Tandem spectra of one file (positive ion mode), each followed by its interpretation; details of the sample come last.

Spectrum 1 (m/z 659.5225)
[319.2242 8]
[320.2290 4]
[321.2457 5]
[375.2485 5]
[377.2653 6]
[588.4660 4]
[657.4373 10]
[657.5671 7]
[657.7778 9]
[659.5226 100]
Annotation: The ion is C39H72NaO6+. A better scan would help confirm this. RT = 11.5 min

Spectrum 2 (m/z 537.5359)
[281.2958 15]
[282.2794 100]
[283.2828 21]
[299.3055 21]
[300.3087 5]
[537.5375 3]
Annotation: Tentatively N-[2-(hexadecanoylamino)ethyl]hexadecanamide, CCCCCCCCCCCCCCCC(=O)NCCNC(=O)CCCCCCCCCCCCCCC or a related isomer (C34H68N2O2, [M+H]+). Likely class: Fatty Acyls. RT = 12.0 min.
Assigned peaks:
  281.2958 C18H37N2+
  282.2794 C18H36NO+
  537.5375 precursor
Ranked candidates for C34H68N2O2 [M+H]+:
  N-[2-(hexadecanoylamino)ethyl]hexadecanamide, CCCCCCCCCCCCCCCC(=O)NCCNC(=O)CCCCCCCCCCCCCCC 68%
  other 32%

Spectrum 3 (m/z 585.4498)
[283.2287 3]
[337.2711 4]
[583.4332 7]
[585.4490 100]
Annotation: Best ion formula, uncertain: C35H62NaO5+. RT = 11.0 min

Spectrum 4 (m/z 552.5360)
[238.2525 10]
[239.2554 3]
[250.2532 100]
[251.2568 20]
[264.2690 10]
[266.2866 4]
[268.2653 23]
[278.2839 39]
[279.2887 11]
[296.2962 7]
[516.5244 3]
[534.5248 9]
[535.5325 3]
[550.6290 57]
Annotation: C35H70NO3+; most likely C35H69NO3 as [M+H]+. No structure assigned. RT = 11.6 min

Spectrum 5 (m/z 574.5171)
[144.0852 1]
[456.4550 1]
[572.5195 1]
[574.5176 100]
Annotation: The ion is C35H69NNaO3+. This ion alone may not settle the call. RT = 11.6 min

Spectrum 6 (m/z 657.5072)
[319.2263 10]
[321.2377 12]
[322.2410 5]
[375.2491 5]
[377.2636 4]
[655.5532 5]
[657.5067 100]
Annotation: The ion is C39H70NaO6+. A better scan would help confirm this. RT = 11.2 min

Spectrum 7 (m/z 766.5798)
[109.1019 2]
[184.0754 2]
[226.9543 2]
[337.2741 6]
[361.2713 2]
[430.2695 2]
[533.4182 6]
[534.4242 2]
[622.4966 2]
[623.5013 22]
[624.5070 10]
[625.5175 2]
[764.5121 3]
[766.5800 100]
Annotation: Low-mass fragments fit 109.1019 C8H13+. RT = 10.9 min

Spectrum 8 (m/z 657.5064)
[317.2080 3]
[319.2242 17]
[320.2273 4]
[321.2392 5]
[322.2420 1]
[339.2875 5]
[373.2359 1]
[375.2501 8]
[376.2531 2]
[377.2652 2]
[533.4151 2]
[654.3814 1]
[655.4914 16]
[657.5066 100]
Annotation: Best ion formula, uncertain: C39H70NaO6+. A better scan would help confirm this. RT = 10.9 min

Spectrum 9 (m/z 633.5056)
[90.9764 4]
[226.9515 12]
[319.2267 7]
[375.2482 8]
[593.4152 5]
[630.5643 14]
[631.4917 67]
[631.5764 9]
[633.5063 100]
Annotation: Likely inorganic or metal-containing ion. A better scan would help confirm this. RT = 11.2 min

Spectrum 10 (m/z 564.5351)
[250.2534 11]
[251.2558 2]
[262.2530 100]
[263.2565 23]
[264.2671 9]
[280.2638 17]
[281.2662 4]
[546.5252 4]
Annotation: Tentatively the lipid Cer 36:2;O2 (C36H69NO3, [M+H]+). RT = 11.4 min.
Assigned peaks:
  250.2534 C17H32N+
  262.2530 C18H32N+
  280.2638 C18H34NO+
  546.5252 C36H68NO2+

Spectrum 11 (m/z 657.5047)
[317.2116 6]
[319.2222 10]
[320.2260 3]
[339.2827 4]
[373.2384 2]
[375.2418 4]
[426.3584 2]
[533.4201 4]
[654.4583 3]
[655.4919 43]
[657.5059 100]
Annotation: Best ion formula, uncertain: C39H70NaO6+. A better scan would help confirm this. RT = 10.9 min

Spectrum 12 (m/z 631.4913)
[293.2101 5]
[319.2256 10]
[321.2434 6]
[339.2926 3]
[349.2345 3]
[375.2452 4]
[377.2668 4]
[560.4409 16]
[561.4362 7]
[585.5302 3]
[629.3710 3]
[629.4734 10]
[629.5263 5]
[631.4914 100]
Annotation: Best ion formula, uncertain: C37H68NaO6+. RT = 10.9 min

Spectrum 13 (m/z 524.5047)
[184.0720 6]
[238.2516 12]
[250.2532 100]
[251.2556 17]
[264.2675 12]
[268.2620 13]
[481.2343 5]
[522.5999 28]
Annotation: Best ion formula, uncertain: C33H66NO3+. This ion alone may not settle the call. RT = 11.1 min.
Assigned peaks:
  250.2532 C17H32N+

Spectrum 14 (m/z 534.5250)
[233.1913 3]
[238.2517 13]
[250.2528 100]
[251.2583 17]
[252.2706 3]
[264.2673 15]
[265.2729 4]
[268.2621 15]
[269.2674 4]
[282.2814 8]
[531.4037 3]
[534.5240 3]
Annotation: The ion is C35H68NO2+. This ion alone may not settle the call. RT = 11.7 min

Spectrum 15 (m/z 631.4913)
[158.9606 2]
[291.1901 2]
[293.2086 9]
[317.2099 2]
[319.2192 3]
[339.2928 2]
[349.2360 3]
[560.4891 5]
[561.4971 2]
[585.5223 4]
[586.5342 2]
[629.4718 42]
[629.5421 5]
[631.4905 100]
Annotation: The ion is C37H68NaO6+. A better scan would help confirm this. RT = 10.8 min

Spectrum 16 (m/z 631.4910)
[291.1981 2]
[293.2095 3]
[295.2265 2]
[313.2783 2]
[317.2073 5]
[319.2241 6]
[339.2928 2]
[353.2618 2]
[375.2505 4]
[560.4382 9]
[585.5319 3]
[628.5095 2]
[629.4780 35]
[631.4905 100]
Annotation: The ion is C37H68NaO6+. A better scan would help confirm this. RT = 10.9 min

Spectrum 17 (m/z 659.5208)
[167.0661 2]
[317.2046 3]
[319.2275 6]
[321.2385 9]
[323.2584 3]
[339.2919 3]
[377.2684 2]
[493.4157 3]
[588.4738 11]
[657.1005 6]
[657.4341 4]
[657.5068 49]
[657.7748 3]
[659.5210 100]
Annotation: The ion is C39H72NaO6+. RT = 11.3 min

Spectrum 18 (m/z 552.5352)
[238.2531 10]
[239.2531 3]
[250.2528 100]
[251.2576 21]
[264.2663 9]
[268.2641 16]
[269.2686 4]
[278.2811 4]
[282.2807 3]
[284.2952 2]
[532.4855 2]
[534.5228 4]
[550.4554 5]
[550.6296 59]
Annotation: C35H70NO3+; most likely C35H69NO3 as [M+H]+. No structure assigned. Likely class: Sphingolipids. A better scan would help confirm this. RT = 11.6 min.
Assigned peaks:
  238.2531 C16H32N+
  250.2528 C17H32N+
  268.2641 C17H34NO+

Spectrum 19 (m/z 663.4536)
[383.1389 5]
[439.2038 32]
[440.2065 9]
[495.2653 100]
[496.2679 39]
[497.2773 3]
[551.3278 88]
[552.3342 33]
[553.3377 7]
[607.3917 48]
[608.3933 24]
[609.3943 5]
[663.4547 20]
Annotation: Likely Tris(2,4-di-tert-butylphenyl)phosphate, CC(C)(C)c1ccc(OP(=O)(Oc2ccc(C(C)(C)C)cc2C(C)(C)C)Oc2ccc(C(C)(C)C)cc2C(C)(C)C)c(C(C)(C)C)c1 (C42H63O4P, [M+H]+). RT = 11.7 min

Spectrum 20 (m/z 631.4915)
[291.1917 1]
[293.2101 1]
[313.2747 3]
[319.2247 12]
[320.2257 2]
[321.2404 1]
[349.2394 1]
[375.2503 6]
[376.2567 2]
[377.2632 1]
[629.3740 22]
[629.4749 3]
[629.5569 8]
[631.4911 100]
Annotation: The ion is C37H68NaO6+. RT = 11.1 min

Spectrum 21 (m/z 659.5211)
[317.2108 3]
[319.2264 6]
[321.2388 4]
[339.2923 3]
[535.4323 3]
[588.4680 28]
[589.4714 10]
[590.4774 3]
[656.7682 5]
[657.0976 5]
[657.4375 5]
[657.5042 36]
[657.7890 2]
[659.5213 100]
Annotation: The ion is C39H72NaO6+. A better scan would help confirm this. RT = 11.3 min

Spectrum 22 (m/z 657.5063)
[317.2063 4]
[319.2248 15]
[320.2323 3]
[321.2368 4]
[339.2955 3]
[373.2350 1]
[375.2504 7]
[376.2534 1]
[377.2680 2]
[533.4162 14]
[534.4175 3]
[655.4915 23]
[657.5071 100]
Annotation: The ion is C39H70NaO6+. RT = 10.9 min

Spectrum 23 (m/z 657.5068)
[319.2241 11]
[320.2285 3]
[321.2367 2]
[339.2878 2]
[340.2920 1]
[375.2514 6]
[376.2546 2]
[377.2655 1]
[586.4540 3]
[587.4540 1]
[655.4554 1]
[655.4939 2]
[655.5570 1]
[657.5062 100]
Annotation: Best ion formula, uncertain: C39H70NaO6+. A better scan would help confirm this. RT = 11.1 min

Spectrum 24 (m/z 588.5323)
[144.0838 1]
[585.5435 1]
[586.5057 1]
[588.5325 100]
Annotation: The ion is C36H71NNaO3+. This ion alone may not settle the call. RT = 12.0 min

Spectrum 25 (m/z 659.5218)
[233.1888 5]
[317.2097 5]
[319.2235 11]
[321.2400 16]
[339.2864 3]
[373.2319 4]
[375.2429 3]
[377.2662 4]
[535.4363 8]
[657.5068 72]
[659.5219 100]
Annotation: The ion is C39H72NaO6+. RT = 11.2 min

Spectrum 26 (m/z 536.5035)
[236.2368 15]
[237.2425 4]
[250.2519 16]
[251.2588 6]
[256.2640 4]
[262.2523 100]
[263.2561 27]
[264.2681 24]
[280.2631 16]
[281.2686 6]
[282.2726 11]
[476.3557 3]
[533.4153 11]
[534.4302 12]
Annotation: The ion is C34H66NO3+. A better scan would help confirm this. RT = 10.9 min

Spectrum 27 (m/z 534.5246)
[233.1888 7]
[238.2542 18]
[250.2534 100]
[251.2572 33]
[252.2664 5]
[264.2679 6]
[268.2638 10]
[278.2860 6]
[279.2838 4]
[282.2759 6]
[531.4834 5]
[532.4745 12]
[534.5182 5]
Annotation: Tentatively the lipid Cer 35:1;O2 (C35H69NO3, [M+H-H2O]+). This ion alone may not settle the call. RT = 11.6 min.
Assigned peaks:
  238.2542 C16H32N+
  250.2534 C17H32N+
  268.2638 C17H34NO+
  278.2860 C19H36N+

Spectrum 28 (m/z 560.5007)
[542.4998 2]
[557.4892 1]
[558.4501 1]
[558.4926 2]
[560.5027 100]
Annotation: The ion is C34H67NNaO3+. This ion alone may not settle the call. RT = 11.3 min

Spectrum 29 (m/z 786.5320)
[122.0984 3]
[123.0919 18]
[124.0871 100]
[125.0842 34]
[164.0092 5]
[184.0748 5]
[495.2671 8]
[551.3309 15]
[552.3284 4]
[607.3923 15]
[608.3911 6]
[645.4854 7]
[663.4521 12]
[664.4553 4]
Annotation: Low-mass fragments fit 124.0871 C6H10N3+, 123.0919 C7H11N2+. RT = 11.7 min

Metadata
Source given for the study: food metagenome
Instrument: maXis
Extract: ethanol
Method: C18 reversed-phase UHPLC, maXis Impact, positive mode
Material: beef
Study: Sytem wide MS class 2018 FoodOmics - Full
Keywords: GFOP, MS course project, food, beverage, tomato, tea
MassIVE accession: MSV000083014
